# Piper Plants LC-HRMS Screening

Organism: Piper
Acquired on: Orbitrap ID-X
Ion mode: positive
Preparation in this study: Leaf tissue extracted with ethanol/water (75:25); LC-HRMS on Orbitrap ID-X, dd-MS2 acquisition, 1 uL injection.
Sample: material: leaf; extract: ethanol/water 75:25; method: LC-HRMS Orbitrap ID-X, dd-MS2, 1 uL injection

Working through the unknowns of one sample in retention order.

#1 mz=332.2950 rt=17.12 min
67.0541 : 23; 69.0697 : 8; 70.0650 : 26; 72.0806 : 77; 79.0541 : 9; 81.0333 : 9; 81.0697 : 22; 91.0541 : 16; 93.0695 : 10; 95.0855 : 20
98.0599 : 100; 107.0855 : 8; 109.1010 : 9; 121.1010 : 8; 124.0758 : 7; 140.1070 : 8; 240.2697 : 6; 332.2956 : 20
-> Ion C22H38NO+, likely [M+H]+ of C22H37NO; structure open. (p = 0.95).
Peak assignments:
- 332.2956: precursor
- 140.1070: C8H14NO+
- 124.0758: C7H10NO+
- 121.1010: C9H13+
- 109.1010: C8H13+
- 107.0855: C8H11+
- 98.0599: C5H8NO+
- 95.0855: C7H11+
- 93.0695: C7H9+
- 91.0541: C7H7+
- 81.0697: C6H9+
- 81.0333: C5H5O+
- 79.0541: C6H7+
- 72.0806: C4H10N+
- 70.0650: C4H8N+
- 69.0697: C5H9+
- 67.0541: C5H7+

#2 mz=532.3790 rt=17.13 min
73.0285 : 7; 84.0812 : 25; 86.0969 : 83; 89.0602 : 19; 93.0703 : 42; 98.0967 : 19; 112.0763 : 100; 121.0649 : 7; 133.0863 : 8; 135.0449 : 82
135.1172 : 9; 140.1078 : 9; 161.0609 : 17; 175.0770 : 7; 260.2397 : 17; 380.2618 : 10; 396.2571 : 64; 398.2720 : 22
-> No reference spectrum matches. No formula scored well. Small ions: 135.1172 C10H15+, 133.0863 C6H13O3+, 121.0649 C8H9O+, 98.0967 C6H12N+, 93.0703 C7H9+, 89.0602 C4H9O2+, 86.0969 C5H12N+, 84.0812 C5H10N+, 73.0285 C3H5O2+. Commonly read as 89.0602 (polyethylene glycol unit), 86.0969 (leucine or isoleucine immonium), 84.0812 (lysine or pipecolate immonium), though other structures fit.

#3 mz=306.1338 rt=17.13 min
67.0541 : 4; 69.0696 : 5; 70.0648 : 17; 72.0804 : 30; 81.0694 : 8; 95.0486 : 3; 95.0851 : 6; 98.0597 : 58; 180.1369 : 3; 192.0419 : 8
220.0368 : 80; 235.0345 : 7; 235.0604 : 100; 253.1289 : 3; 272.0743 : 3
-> [M+H]+ of C16H19NO5; a weak lead is COc1c(C=CC(=O)N2CCCC2)cc2c(c1OC)OCO2 or something close to it. (p = 0.50).
Peak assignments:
- 235.0604: C12H11O5+
- 220.0368: C11H8O5+•
- 98.0597: C5H8NO+
- 95.0851: C7H11+
- 81.0694: C6H9+
- 72.0804: C4H10N+
- 70.0648: C4H8N+
- 69.0696: C5H9+
- 67.0541: C5H7+
Candidates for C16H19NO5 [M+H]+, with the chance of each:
- 0.28 COc1c(C=CC(=O)N2CCCC2)cc2c(c1OC)OCO2
- 0.28 COc1cc(C=CC(=O)N2CCCC2)c(OC)c2c1OCO2
- 0.44 other

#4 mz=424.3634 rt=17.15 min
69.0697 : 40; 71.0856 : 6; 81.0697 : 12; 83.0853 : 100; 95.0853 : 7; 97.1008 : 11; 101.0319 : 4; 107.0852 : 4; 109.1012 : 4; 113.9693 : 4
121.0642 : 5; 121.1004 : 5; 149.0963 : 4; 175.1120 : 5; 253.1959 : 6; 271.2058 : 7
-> Tentative composition C22H50NO6+. The call may need more than this one scan. (p = 0.55).
Peak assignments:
- 175.1120: C12H15O+
- 149.0963: C10H13O+
- 121.1004: C9H13+
- 121.0642: C8H9O+
- 109.1012: C8H13+
- 107.0852: C8H11+
- 97.1008: C7H13+
- 95.0853: C7H11+
- 83.0853: C6H11+
- 81.0697: C6H9+
- 71.0856: C5H11+
- 69.0697: C5H9+
Candidates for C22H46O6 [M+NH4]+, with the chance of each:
- 0.30 Laureth-5, CCCCCCCCCCCCOCCOCCOCCOCCOCCO
- 0.70 other

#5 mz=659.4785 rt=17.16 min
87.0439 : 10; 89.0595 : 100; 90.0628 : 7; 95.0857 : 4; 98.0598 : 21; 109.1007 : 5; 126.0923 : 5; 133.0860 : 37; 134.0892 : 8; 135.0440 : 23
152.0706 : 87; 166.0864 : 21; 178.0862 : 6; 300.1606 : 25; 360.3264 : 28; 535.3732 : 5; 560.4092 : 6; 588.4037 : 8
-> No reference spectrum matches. No formula scored well. Small ions: 166.0864 C9H12NO2+, 152.0706 C8H10NO2+, 133.0860 C6H13O3+, 109.1007 C8H13+, 98.0598 C5H8NO+, 89.0595 C4H9O2+, 87.0439 C4H7O2+. Commonly read as 133.0860 (polyethylene glycol unit), 89.0595 (polyethylene glycol unit), though other structures fit.

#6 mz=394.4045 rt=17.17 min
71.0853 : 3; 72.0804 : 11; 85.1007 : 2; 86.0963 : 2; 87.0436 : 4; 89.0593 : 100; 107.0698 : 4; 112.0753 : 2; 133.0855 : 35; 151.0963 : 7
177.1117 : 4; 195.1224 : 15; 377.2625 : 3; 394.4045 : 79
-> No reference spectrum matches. No formula scored well. Small ions: 151.0963 C6H15O4+, 133.0855 C6H13O3+, 89.0593 C4H9O2+, 72.0804 C4H10N+. Commonly read as 133.0855 (polyethylene glycol unit), 89.0593 (polyethylene glycol unit), though other structures fit.

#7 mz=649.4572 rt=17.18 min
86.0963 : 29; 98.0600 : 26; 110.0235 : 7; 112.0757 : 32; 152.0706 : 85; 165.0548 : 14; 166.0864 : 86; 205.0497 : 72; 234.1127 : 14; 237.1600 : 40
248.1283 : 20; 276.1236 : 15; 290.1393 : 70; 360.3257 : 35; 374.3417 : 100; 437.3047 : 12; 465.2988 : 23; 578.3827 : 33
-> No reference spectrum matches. Ranked ion formulas (unconfirmed): C40H61N2O5+ (score 0.11, explains 100%). Small ions: 166.0864 C9H12NO2+, 152.0706 C8H10NO2+, 112.0757 C6H10NO+, 110.0235 C5H4NO2+, 98.0600 C5H8NO+, 86.0963 C5H12N+. Commonly read as 86.0963 (leucine or isoleucine immonium), though other structures fit.

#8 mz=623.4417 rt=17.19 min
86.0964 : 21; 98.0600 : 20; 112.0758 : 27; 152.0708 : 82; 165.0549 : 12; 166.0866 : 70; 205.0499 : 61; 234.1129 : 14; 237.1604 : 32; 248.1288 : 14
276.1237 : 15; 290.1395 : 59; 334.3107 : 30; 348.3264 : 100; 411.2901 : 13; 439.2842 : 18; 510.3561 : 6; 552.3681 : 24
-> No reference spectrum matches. Ranked ion formulas (unconfirmed): C38H59N2O5+ (score 0.29, explains 100%). Small ions: 166.0866 C9H12NO2+, 152.0708 C8H10NO2+, 112.0758 C6H10NO+, 98.0600 C5H8NO+, 86.0964 C5H12N+. Commonly read as 86.0964 (leucine or isoleucine immonium), though other structures fit.

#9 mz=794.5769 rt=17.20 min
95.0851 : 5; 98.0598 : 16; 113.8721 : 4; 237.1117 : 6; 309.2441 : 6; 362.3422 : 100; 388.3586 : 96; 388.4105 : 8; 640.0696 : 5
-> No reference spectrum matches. No formula scored well. Small ions: 98.0598 C5H8NO+, 95.0851 C7H11+.

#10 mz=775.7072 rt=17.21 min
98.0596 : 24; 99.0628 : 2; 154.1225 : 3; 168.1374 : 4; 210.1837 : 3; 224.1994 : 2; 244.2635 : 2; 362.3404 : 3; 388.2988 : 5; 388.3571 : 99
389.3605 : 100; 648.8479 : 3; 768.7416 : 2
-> Tentative composition C52H91N2O2+. This ion alone may not settle the call. (p = 0.70).
Peak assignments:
- 388.3571: C26H46NO+
- 388.2988: C28H38N+
- 168.1374: C10H18NO+
- 98.0596: C5H8NO+

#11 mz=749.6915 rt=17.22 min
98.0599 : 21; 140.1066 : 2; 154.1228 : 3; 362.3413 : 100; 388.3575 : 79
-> A weak lead: FA 20:2 amide of isobutylamine, C24H45NO, [2M+Na]+. This ion alone may not settle the call. (p = 0.54).
Peak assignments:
- 388.3575: C26H46NO+
- 362.3413: C24H44NO+
- 98.0599: C5H8NO+

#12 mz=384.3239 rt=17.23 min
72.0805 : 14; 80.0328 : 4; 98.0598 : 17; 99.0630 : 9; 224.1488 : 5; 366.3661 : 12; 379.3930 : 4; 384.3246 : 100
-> Composition C24H43NNaO+; not identified further. This ion alone may not settle the call.

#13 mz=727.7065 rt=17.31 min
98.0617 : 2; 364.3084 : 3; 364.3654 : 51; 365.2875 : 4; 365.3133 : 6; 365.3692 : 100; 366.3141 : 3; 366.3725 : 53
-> Tentative composition C48H91N2O2+. This ion alone may not settle the call. Much of the strong signal is not assigned to this ion.

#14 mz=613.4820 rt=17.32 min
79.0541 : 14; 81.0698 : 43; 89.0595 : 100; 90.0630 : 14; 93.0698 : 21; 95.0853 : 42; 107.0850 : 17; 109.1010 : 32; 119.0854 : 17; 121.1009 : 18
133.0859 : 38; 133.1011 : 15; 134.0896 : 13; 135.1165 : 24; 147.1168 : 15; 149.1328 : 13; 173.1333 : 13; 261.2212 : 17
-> Ion C39H65O5+, likely [M+H]+ of C39H64O5; structure open. Class: Glycerolipids. (p = 0.93).
Peak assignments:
- 261.2212: C18H29O+
- 173.1333: C13H17+
- 149.1328: C11H17+
- 147.1168: C11H15+
- 135.1165: C10H15+
- 133.1011: C10H13+
- 121.1009: C9H13+
- 119.0854: C9H11+
- 109.1010: C8H13+
- 107.0850: C8H11+
- 95.0853: C7H11+
- 93.0698: C7H9+
- 81.0698: C6H9+
- 79.0541: C6H7+

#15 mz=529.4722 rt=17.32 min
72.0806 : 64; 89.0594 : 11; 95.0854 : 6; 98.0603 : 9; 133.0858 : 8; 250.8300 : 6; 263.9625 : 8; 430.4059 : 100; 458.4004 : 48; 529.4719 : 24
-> Tentative composition C34H61N2O2+. (p = 0.81).
Peak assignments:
- 529.4719: precursor
- 458.4004: C30H52NO2+
- 98.0603: C5H8NO+
- 95.0854: C7H11+
- 72.0806: C4H10N+
Candidates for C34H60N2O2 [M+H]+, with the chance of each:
- 0.10 O=C(C=CCCCCCCCCCCCCCCCCCCCCC=CC(=O)N1CCCC1)N1CCCC1 (in silico)
- 0.90 other
